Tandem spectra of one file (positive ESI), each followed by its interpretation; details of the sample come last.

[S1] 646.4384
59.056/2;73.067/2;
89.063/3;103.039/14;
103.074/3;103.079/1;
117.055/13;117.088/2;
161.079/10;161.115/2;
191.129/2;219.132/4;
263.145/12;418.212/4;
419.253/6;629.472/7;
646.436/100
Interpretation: Fragments with one fitting formula: 117.055 C5H9O3+, 103.039 C4H7O3+. It comes off at 307 s.

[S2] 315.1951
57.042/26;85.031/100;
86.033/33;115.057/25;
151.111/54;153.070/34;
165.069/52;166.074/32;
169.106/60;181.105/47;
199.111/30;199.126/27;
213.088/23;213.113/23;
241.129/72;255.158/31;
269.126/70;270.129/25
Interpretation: Ion formula probably C20H27O3+. Much of the strong signal is not assigned to this ion. It comes off at 297 s.

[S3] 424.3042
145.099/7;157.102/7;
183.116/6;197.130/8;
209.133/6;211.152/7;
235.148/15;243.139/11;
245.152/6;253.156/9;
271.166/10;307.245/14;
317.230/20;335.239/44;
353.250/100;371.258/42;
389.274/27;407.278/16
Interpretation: Mass differences fit NH3 to 407.278. [M+NH4]+ of C24H38O5; best candidate, uncertain: 7-Ketodeoxycholic acid, CC(CCC(=O)O)C1CCC2C3C(=O)CC4CC(O)CCC4(C)C3CC(O)C12C. Likely class: Steroids and steroid derivatives. It comes off at 312 s.
Chance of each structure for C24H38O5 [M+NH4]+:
- 7-Ketodeoxycholic acid, CC(CCC(=O)O)C1CCC2C3C(=O)CC4CC(O)CCC4(C)C3CC(O)C12C 0.64
- not listed 0.36

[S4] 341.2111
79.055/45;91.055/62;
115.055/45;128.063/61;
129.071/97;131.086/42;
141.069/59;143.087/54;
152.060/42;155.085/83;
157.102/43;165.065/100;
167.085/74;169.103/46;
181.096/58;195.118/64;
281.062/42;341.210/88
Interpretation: Peaks explained: 167.085 C13H11+, 155.085 C12H11+, 129.071 C10H9+. The ion is C22H29O3+. It comes off at 315 s.
Chance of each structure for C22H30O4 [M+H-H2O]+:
- Canrenoic acid, CC12CCC(=O)C=C1C=CC1C2CCC2(C)C1CCC2(O)CCC(=O)O 0.30
- CC#CCC(C)C(O)C=CC1C(O)CC2C=C(C=CCCC(=O)O)CC21 0.05
- not listed 0.65

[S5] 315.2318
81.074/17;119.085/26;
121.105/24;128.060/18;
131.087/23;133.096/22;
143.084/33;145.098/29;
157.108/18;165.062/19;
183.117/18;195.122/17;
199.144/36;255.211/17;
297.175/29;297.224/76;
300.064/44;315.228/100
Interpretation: Mass differences fit H2O to 297.224, C2H4O2 to 255.211. Fragments with one fitting formula: 131.087 C10H11+. It comes off at 321 s.

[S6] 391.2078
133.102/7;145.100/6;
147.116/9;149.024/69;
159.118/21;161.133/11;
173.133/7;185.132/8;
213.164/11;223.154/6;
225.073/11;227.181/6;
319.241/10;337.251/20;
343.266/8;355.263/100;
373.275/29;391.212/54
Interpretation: Ion formula probably C20H32NaO6+. Another ion of the same compound would help confirm this. It comes off at 320 s.

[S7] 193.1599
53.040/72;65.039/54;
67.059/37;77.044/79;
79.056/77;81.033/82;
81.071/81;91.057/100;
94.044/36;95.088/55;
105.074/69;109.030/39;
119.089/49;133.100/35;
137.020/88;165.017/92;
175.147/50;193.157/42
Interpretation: Ion formula probably C13H21O+. Another ion of the same compound would help confirm this. Much of the strong signal is not assigned to this ion. It comes off at 311 s.

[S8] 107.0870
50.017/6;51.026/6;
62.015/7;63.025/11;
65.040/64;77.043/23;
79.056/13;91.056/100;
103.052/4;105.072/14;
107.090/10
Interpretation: Mass differences fit C2H4 to 79.056, C3H6 to 65.040. Fragments: 79.056 C6H7+, 65.040 C5H5+. The ion is C8H11+. Much of the strong signal is not assigned to this ion. It comes off at 308 s.

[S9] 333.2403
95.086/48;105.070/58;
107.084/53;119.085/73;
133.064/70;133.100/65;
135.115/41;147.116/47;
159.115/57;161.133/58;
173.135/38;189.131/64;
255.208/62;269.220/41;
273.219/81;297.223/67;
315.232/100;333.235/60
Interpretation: Mass differences fit H2O to 315.232, 2 H2O to 297.223, C2H4O2 to 273.219. Fragments with one fitting formula: 105.070 C8H9+, 95.086 C7H11+. Candidate ion formulas, none certain: C16H33N2O5+ 0.10. It comes off at 321 s.

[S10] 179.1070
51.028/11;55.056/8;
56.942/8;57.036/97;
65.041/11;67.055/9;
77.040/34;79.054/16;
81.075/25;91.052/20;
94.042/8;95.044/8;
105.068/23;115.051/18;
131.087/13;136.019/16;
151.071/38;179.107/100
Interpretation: Fragments: 131.087 C10H11+, 79.054 C6H7+, 77.040 C6H5+, 67.055 C5H7+. Ion C11H15O2+, likely [M+H]+ of C11H14O2; structure open. Much of the strong signal is not assigned to this ion. It comes off at 319 s.

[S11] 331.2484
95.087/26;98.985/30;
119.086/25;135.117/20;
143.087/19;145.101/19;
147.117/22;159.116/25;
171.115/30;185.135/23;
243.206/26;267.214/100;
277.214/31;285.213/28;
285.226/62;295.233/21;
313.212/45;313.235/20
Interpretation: Fragments with one fitting formula: 147.117 C11H15+, 143.087 C11H11+, 135.117 C10H15+. It comes off at 328 s.

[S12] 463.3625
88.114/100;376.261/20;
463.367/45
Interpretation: Fragments with one fitting formula: 88.114 C5H14N+. Candidate ion formulas, none certain: C26H47N4O3+ 0.19. It comes off at 322 s.

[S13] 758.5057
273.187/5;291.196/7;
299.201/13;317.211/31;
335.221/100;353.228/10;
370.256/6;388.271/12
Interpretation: Ion formula probably C40H72NO12+. Another ion of the same compound would help confirm this. It comes off at 298 s.

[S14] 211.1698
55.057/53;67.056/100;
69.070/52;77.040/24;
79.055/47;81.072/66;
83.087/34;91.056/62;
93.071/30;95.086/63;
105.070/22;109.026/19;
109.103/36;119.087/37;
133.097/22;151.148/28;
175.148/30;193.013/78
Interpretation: Likely the lipid FA 13:1;O (C13H24O3, [M+H-H2O]+). It comes off at 310 s.

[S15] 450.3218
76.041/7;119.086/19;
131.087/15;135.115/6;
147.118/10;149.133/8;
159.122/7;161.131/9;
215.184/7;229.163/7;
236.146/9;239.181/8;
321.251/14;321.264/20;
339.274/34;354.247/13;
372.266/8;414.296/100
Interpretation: Assigned ions: 321.264 C17H37O5+, 131.087 C10H11+, 119.086 C9H11+. The ion is C26H44NO5+. It comes off at 318 s.

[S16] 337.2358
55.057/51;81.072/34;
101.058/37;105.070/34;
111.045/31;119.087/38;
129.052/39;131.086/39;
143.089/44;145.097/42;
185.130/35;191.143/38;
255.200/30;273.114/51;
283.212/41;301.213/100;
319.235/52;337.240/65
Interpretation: Fragments: 191.143 C13H19O+, 131.086 C10H11+, 119.087 C9H11+, 105.070 C8H9+. Ion C20H33O4+, likely [M+H]+ of C20H32O4; structure open. Much of the strong signal is not assigned to this ion. It comes off at 321 s.

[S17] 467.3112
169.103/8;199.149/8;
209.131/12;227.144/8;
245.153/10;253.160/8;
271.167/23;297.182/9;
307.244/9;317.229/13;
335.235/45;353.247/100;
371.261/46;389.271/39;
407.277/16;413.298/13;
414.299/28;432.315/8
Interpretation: Fragments with one fitting formula: 169.103 C13H13+. Candidate ion formulas, none certain: C25H43N2O6+ 0.33. It comes off at 317 s.

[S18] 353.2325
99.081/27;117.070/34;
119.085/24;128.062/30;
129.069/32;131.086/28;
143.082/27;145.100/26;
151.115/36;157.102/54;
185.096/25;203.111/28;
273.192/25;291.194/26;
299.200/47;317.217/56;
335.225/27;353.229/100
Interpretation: Mass differences fit H2O to 335.225. Fragments with one fitting formula: 157.102 C12H13+, 131.086 C10H11+. It comes off at 307 s.

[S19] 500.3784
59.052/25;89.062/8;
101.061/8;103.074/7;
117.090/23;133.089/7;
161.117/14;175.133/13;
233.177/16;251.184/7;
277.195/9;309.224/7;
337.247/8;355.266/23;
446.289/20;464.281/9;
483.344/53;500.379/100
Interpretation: Ion formula probably C24H54NO9+. It comes off at 303 s.

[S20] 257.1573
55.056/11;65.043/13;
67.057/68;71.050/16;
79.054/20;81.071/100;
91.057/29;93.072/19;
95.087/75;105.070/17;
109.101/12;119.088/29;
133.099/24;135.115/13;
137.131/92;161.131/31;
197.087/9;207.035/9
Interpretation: Ion formula probably C14H25O2S+. This scan alone may not settle the call. It comes off at 324 s.

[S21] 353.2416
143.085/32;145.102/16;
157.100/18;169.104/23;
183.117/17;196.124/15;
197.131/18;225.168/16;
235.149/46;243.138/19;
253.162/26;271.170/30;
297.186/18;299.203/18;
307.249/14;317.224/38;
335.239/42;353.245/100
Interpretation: Mass differences fit 2 H2O to 317.224. Fragments with one fitting formula: 145.102 C11H13+. It comes off at 317 s.

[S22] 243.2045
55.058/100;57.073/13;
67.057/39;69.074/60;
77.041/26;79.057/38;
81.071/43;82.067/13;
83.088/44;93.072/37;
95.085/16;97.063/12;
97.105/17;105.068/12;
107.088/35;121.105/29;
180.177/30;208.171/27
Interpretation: Unknown. It comes off at 298 s.

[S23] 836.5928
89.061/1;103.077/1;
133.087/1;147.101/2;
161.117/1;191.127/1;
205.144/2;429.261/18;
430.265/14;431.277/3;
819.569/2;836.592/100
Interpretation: Mass differences fit NH3 to 819.569. Fragments with one fitting formula: 89.061 C4H9O2+. It comes off at 328 s.

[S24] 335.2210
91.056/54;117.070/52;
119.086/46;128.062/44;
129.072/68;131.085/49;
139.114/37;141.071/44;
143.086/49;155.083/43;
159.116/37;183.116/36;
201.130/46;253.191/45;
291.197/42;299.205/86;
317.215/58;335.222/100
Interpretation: The ion is C20H31O4+. It comes off at 306 s.
Chance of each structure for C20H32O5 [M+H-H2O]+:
- 15-keto-PGF2alpha (LMFA03010026), CCCCCC(=O)C=CC1C(O)CC(O)C1CC=CCCCC(=O)O 0.30
- CCCCCC1C(=O)CC(O)C1C=CC(O)CC=CCCCC(=O)O 0.03
- not listed 0.67

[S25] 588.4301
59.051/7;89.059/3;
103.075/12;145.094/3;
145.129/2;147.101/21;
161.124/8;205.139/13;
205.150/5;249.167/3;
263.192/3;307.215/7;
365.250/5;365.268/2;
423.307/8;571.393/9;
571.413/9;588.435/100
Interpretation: Fragments with one fitting formula: 89.059 C4H9O2+. It comes off at 305 s.

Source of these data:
Species: Homo sapiens
MS platform: Q-Tof Premier
Study design: Serum metabolomics of human samples analysed by LC-MS on a Q-Tof Premier.
This injection: method: Q-Tof Premier; material: serum
Project: serum metabolomics
